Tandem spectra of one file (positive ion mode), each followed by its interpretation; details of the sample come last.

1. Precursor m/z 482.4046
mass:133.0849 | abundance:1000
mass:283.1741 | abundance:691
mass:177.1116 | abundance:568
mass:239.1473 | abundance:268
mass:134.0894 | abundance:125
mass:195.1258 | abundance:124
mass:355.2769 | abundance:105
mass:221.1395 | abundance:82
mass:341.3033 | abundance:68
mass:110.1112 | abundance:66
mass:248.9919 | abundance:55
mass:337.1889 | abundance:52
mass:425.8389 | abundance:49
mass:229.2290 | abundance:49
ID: Best ion formula, uncertain: C25H56NO7+. This spectrum alone may not be enough to confirm it. RT = 6.8 min

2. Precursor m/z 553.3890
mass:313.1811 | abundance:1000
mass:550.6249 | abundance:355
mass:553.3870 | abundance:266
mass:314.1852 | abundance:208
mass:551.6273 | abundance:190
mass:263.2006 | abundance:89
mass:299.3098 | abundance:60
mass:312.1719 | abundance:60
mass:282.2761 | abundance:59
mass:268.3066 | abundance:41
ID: Best ion formula, uncertain: C30H58NaO5S+. RT = 8.9 min.
Annotated peaks: m/z 553.3870 C30H58NaO5S+ precursor; m/z 313.1811 C15H30NaO3S+; m/z 263.2006 C17H27O2+
Chance of each structure for C30H58O5S [M+Na]+: Didodecyl 3,3'-sulphinylbispropionate, CCCCCCCCCCCCOC(=O)CC[S+]([O-])CCC(=O)OCCCCCCCCCCCC (0.42); other (0.58)

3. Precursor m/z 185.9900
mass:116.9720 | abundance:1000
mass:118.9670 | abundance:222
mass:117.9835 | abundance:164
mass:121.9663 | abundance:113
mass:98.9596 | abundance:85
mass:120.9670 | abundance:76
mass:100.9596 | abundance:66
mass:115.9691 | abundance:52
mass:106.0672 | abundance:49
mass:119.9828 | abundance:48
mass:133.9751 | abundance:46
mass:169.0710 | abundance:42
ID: Likely inorganic or metal-containing ion. RT = 11.0 min

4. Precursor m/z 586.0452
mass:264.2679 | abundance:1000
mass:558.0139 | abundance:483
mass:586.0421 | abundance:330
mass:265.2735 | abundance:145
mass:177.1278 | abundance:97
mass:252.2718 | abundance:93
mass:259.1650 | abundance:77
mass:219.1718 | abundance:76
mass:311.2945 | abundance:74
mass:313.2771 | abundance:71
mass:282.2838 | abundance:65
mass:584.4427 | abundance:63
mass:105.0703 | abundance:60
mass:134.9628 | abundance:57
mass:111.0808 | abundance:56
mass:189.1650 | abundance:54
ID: Losses from the precursor: C2H4 to 558.0139. Low-mass fragments fit 111.0808 C7H11O+, 105.0703 C8H9+. RT = 9.0 min

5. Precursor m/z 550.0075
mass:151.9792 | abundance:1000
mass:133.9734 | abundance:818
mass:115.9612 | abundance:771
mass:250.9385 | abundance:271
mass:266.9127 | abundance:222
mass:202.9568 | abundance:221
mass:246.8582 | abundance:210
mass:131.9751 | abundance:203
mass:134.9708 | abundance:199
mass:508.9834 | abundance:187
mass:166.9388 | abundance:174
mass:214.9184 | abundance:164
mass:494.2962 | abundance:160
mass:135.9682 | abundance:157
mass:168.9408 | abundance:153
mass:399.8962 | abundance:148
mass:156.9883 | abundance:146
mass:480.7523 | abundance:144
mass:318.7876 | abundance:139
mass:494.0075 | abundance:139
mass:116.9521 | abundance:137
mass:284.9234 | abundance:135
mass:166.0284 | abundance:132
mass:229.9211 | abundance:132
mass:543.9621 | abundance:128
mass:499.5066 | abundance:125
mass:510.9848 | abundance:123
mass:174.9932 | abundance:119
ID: Likely inorganic or metal-containing ion. RT = 12.7 min

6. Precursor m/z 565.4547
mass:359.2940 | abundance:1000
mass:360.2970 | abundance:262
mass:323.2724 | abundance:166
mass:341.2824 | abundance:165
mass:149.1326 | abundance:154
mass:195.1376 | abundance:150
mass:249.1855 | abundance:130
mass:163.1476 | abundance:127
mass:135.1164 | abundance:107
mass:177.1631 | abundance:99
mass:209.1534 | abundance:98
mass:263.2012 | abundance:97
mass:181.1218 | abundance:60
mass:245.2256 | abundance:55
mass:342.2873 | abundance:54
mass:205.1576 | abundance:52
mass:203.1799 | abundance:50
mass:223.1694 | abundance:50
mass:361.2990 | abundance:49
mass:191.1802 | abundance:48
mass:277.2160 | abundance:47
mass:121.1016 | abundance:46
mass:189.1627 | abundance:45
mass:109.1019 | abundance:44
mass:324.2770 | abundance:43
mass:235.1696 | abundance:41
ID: Low-mass fragments fit 163.1476 C12H19+, 149.1326 C11H17+, 135.1164 C10H15+. RT = 6.4 min

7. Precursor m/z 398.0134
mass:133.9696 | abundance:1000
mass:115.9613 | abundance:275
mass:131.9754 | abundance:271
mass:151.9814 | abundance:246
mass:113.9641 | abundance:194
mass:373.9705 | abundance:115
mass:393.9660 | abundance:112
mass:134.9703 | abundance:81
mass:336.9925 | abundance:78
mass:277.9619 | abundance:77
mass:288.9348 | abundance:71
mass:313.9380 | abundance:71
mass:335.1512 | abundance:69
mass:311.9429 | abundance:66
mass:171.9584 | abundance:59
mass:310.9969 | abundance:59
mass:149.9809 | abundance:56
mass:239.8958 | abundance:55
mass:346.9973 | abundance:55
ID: Likely inorganic or metal-containing ion. RT = 13.8 min

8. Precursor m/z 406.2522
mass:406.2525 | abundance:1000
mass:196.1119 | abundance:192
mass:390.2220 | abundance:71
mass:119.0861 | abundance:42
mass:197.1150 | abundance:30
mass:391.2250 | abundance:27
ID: Likely diAMS, CC(C)(c1ccccc1)c1ccc(Nc2ccc(C(C)(C)c3ccccc3)cc2)cc1 (C30H31N, [M+H]+). Class: Benzene and substituted derivatives. RT = 7.8 min.
Annotated peaks: m/z 406.2525 C30H32N+ precursor; m/z 390.2220 C29H28N+ loss of CH4; m/z 196.1119 C14H14N+; m/z 119.0861 C9H11+ from *C(C)(C)c1ccccc1
Chance of each structure for C30H31N [M+H]+: diAMS, CC(C)(c1ccccc1)c1ccc(Nc2ccc(C(C)(C)c3ccccc3)cc2)cc1 (0.83); other (0.17)

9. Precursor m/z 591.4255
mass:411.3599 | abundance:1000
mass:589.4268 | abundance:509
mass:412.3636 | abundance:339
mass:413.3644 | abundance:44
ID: Best ion formula, uncertain: C35H59O7+. This spectrum alone may not be enough to confirm it. RT = 7.0 min

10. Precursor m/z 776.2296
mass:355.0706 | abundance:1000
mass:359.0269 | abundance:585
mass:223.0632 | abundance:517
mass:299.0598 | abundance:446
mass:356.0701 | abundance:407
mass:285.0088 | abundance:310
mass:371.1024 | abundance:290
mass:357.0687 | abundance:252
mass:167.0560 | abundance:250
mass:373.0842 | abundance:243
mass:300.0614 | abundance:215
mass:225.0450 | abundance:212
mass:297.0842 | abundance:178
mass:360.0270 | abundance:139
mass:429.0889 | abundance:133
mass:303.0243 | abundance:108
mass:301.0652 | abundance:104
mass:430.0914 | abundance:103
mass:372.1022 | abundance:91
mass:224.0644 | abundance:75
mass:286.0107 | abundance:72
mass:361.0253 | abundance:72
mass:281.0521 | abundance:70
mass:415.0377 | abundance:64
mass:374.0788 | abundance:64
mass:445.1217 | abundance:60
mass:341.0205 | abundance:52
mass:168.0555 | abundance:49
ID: Likely siloxane background ion. RT = 8.9 min

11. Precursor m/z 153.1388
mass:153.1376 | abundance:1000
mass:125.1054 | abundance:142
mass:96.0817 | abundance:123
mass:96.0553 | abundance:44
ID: The ion is C9H17N2+. RT = 9.3 min

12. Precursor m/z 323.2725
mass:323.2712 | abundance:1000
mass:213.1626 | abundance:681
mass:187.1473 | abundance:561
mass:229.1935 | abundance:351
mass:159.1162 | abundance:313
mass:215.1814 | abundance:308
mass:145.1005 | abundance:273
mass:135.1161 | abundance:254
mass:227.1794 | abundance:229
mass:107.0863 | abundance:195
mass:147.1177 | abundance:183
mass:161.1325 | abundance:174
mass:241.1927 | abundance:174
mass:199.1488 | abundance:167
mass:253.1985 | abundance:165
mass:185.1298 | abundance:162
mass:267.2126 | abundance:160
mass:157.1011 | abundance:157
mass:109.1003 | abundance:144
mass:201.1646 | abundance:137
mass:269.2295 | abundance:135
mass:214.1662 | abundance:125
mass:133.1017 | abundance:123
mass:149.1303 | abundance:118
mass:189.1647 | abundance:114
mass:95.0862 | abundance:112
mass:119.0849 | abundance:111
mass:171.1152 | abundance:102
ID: Low-mass fragments fit 161.1325 C12H17+, 159.1162 C12H15+, 157.1011 C12H13+, 145.1005 C11H13+, 135.1161 C10H15+, 133.1017 C10H13+, 119.0849 C9H11+, 107.0863 C8H11+, 95.0862 C7H11+. RT = 6.4 min

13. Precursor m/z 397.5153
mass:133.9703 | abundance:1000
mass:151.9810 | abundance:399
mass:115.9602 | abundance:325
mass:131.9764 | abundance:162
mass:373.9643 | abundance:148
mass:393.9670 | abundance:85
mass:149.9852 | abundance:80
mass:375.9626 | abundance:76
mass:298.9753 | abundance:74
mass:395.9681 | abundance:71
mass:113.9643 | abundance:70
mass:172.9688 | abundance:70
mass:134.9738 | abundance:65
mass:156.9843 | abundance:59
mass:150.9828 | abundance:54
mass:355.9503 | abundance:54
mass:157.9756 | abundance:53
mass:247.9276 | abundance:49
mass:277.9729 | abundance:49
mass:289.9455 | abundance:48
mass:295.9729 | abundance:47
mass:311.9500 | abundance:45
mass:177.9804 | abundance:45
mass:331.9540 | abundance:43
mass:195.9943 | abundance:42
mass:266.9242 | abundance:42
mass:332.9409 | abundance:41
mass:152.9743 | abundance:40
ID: Likely inorganic or metal-containing ion. RT = 13.0 min

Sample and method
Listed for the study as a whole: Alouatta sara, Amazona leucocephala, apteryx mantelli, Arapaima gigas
Acquired on: maXis
Method: Kinetex Polar C18, qTOF maXis, positive mode
Extract: methanol, 6x diluted
Study: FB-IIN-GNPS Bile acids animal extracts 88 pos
